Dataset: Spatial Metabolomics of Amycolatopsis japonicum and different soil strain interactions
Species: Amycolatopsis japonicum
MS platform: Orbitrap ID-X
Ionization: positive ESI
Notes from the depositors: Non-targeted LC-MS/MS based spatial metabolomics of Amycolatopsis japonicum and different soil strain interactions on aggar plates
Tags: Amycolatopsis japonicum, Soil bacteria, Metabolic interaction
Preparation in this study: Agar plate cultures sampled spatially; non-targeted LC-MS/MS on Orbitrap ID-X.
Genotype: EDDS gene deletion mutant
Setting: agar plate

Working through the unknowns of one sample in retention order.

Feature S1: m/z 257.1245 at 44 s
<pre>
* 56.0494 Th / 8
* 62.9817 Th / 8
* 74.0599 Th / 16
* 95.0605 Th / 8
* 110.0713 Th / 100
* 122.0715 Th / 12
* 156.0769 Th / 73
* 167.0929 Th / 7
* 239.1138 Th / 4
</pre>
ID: Likely Thr-His, CC(O)C(N)C(=O)NC(Cc1cnc[nH]1)C(=O)O or a close isomer (C10H16N4O4, [M+H]+). Class: Carboxylic acids and derivatives. Confidence 0.71.
Peak assignments: 56.0494 = C3H6N+ | 74.0599 = C3H8NO+ | 95.0605 = C5H7N2+ | 110.0713 = C5H8N3+ | 122.0715 = C6H8N3+ | 156.0769 = C6H10N3O2+ | 167.0929 = C7H11N4O+ | 239.1138 = C10H15N4O3+
Chance of each structure for C10H16N4O4 [M+H]+: Thr-His, CC(O)C(N)C(=O)NC(Cc1cnc[nH]1)C(=O)O 71% | other 29%

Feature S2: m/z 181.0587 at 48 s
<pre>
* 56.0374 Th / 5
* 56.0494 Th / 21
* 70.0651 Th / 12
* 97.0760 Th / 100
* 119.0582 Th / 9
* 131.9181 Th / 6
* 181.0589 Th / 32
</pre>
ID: Ion formula probably C6H10N2NaO3+. Confidence 0.68.
Peak assignments: 56.0494 = C3H6N+ | 70.0651 = C4H8N+ | 97.0760 = C5H9N2+ | 119.0582 = C5H8N2Na+ | 181.0589 = C6H10N2NaO3+ precursor
Chance of each structure for C6H10N2O3 [M+Na]+: (1,3-dimethyl-2H-imidazol-2-yl) hydrogen carbonate, CN1C=CN(C)C1OC(=O)O 11% | CC1=NCCC(OC(=O)O)N1 6% | other 83%

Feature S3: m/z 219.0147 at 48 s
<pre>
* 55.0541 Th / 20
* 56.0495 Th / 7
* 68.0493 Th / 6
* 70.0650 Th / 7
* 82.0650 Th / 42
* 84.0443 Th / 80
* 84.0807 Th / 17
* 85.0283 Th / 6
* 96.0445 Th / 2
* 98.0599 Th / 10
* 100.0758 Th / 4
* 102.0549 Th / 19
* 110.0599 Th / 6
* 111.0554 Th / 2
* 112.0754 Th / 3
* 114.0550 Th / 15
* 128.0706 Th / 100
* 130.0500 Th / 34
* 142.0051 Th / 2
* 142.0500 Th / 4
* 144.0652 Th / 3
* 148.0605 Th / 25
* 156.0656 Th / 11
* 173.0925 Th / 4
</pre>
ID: By mass alone: 130.0500 C5H8NO3+, 114.0550 C5H8NO2+, 110.0599 C6H8NO+, 102.0549 C4H8NO2+, 98.0599 C5H8NO+, 85.0283 C4H5O2+, 84.0443 C4H6NO+, 82.0650 C5H8N+, 70.0650 C4H8N+, 68.0493 C4H6N+, 56.0495 C3H6N+, 55.0541 C4H7+.

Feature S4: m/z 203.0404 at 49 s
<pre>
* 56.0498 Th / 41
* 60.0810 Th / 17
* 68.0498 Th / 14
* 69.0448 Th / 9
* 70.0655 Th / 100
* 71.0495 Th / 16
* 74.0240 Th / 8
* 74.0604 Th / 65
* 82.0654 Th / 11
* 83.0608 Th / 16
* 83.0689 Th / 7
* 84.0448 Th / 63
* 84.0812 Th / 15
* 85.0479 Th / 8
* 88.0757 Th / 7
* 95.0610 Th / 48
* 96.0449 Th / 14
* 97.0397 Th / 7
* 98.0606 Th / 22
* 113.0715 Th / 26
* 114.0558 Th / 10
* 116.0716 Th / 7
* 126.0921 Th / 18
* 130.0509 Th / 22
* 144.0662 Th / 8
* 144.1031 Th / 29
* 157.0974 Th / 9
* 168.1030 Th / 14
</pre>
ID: By mass alone: 74.0240 C2H4NO2+.

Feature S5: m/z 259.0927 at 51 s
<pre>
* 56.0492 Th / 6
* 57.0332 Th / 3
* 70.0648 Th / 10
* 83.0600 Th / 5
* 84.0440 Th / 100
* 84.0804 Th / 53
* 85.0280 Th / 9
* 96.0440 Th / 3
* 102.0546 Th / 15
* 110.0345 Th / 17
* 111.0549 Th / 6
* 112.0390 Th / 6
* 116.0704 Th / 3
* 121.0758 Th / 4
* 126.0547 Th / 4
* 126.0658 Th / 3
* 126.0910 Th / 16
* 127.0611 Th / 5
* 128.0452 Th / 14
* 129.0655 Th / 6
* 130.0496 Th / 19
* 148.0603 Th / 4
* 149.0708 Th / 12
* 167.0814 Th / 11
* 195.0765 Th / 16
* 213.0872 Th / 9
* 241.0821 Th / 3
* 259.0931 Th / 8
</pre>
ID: Ion formula C10H15N2O6+; adduct and structure open. Class: Carboxylic acids and derivatives. This scan alone may not settle the call. Confidence 0.95.
Peak assignments: 56.0492 = C3H6N+ | 70.0648 = C4H8N+ | 83.0600 = C4H7N2+ | 84.0440 = C4H6NO+ | 84.0804 = C5H10N+ | 85.0280 = C4H5O2+ | 102.0546 = C4H8NO2+ | 111.0549 = C5H7N2O+ | 126.0547 = C6H8NO2+ | 126.0910 = C7H12NO+ | 129.0655 = C5H9N2O2+ | 130.0496 = C5H8NO3+ | 148.0603 = C5H10NO4+ | 149.0708 = C8H9N2O+ | 167.0814 = C8H11N2O2+ | 195.0765 = C9H11N2O3+ | 213.0872 = C9H13N2O4+ | 259.0931 = C10H15N2O6+ precursor

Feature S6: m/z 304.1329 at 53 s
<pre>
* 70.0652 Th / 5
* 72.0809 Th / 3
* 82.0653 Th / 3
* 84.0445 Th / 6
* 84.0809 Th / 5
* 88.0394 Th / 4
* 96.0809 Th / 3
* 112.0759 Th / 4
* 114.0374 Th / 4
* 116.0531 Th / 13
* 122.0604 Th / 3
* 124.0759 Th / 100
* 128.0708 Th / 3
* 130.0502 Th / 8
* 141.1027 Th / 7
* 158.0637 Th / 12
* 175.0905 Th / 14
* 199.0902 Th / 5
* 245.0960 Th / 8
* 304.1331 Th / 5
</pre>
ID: Likely formula C12H21N3O4S ([M+H]+, ion C12H22N3O4S+). Class: Carboxylic acids and derivatives. Confidence 0.84.
Peak assignments: 70.0652 = C4H8N+ | 84.0445 = C4H6NO+ | 84.0809 = C5H10N+ | 88.0394 = C3H6NO2+ | 112.0759 = C6H10NO+ | 116.0531 = C5H10NS+ | 124.0759 = C7H10NO+ | 130.0502 = C5H8NO3+ | 141.1027 = C7H13N2O+ | 158.0637 = C7H12NOS+ | 175.0905 = C7H15N2OS+ | 199.0902 = C9H15N2OS+ | 245.0960 = C10H17N2O3S+ | 304.1331 = C12H22N3O4S+ precursor

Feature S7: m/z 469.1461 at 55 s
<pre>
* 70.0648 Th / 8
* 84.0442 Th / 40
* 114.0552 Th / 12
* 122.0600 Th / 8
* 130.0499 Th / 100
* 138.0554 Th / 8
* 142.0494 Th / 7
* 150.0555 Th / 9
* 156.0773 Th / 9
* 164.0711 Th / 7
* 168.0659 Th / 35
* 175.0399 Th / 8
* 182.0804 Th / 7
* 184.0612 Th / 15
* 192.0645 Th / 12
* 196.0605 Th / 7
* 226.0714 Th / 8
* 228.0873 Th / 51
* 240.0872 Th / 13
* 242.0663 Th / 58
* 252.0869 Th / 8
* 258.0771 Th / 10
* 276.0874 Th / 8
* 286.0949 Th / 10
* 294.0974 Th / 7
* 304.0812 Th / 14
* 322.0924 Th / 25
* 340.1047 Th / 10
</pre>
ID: By mass alone: 168.0659 C8H10NO3+, 142.0494 C6H8NO3+, 138.0554 C7H8NO2+, 130.0499 C5H8NO3+, 122.0600 C7H8NO+, 114.0552 C5H8NO2+, 84.0442 C4H6NO+, 70.0648 C4H8N+.

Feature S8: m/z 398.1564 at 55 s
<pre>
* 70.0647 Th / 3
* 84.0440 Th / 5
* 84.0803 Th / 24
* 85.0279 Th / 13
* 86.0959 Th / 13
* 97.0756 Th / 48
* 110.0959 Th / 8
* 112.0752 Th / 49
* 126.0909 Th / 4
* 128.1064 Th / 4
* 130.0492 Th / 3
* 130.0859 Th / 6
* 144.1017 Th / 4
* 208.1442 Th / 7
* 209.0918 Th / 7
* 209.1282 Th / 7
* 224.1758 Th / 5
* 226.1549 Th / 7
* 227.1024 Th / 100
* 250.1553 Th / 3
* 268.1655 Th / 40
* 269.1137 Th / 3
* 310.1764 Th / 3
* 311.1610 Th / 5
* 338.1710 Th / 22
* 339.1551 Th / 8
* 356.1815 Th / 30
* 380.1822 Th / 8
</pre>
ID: Formula candidates: C17H24N3O8+ 0.64. If right, neutral C17H23N3O8, [M+H]+. Assuming C17H24N3O8+: fragments: 339.1551 C16H23N2O6+, 311.1610 C15H23N2O5+, 268.1655 C13H22N3O3+, 227.1024 C10H15N2O4+, 226.1549 C11H20N3O2+, 209.1282 C11H17N2O2+, 209.0918 C10H13N2O3+, 208.1442 C11H18N3O+, 130.0859 C6H12NO2+, 128.1064 C7H14NO+, 126.0909 C7H12NO+, 112.0752 C6H10NO+, 110.0959 C7H12N+, 97.0756 C5H9N2+, 86.0959 C5H12N+, 85.0279 C4H5O2+, 84.0803 C5H10N+, 84.0440 C4H6NO+.
